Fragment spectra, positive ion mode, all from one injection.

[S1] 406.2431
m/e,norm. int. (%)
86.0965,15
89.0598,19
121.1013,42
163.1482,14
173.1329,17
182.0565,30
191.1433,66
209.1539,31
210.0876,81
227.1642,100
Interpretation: Best ion formula, uncertain: C19H36NO8+. Observed at 2.8 min.
Annotated peaks: 227.1642 = C13H23O3+ loss of C6H13NO5 | 209.1539 = C13H21O2+ loss of C6H15NO6 | 191.1433 = C13H19O+ | 182.0565 = C9H10O4+• | 173.1329 = C13H17+ | 163.1482 = C12H19+ | 121.1013 = C9H13+ | 89.0598 = C4H9O2+

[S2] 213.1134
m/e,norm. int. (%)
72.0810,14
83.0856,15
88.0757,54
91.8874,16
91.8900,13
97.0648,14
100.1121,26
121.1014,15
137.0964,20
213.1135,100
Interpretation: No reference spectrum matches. No confident formula. Small ions: 137.0964 C9H13O+, 121.1014 C9H13+, 100.1121 C6H14N+, 97.0648 C6H9O+, 83.0856 C6H11+, 72.0810 C4H10N+. Observed at 5.9 min.

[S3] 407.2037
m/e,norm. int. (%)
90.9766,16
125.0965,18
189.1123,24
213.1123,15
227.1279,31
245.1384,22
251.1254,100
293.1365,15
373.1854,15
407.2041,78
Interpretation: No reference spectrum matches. Formula candidates: C20H32NaO7+ (90% of fragment height). Small ions: 125.0965 C8H13O+. Observed at 3.5 min.

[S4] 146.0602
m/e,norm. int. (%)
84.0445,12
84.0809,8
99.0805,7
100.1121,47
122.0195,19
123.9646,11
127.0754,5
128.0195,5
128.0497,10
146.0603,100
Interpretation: Best ion formula, uncertain: C9H8NO+. Observed at 0.7 min.

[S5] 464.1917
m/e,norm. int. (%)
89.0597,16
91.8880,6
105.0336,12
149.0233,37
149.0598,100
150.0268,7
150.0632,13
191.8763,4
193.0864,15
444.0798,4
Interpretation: Best ion formula, uncertain: C18H35NNaO9S+. This ion alone may not settle the call. Observed at 4.3 min.
Annotated peaks: 193.0864 = C11H13O3+ | 149.0598 = C9H9O2+ | 149.0233 = C8H5O3+ | 105.0336 = C7H5O+ | 89.0597 = C4H9O2+

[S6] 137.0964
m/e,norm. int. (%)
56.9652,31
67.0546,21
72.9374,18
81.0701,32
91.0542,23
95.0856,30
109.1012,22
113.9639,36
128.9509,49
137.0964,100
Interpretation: Ion C9H13O+, likely [M+H]+ of C9H12O; structure open. Observed at 2.9 min.

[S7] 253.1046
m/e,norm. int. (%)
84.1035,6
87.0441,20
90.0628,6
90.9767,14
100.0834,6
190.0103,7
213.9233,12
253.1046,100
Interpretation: Best ion formula, uncertain: C11H18NaO5+. This ion alone may not settle the call. Observed at 1.4 min.

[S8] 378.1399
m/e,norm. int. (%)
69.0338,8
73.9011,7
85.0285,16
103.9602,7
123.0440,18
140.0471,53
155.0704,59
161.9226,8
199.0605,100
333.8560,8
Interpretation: Likely Glucosyringic acid, COc1cc(C(=O)O)cc(OC)c1OC1OC(CO)C(O)C(O)C1O or a close isomer (C15H20O10, [M+NH4]+). Observed at 1.0 min.
Candidates for C15H20O10 [M+NH4]+, with the chance of each: Glucosyringic acid, COc1cc(C(=O)O)cc(OC)c1OC1OC(CO)C(O)C(O)C1O 0.38 | Benzoic acid + 1O, 2MeO, O-Hex, COc1cc(C(=O)OC2OC(CO)C(O)C(O)C2O)cc(OC)c1O 0.12 | none of these 0.50
Annotated peaks: 199.0605 = C9H11O5+ loss of C6H13NO5 | 155.0704 = C8H11O3+ | 140.0471 = C7H8O3+• | 123.0440 = C7H7O2+ | 85.0285 = C4H5O2+ | 69.0338 = C4H5O+

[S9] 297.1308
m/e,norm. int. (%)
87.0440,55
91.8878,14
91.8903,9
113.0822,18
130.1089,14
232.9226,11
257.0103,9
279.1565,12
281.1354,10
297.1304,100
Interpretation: Ion formula C13H22NaO6+; adduct and structure open. This ion alone may not settle the call. Observed at 2.1 min.

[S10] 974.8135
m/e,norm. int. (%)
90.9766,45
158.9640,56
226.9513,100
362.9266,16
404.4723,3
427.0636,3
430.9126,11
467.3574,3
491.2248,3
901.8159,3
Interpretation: Reads as salt cluster ion (C14H10O24F6Na13+). Observed at 8.2 min.

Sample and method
Species: Homo sapiens
Mass spectrometer: Q Exactive
Material: stool
Clinical group: schizophrenia
Method: positive mode, Q Exactive
Study: Schizophrenia and aging study
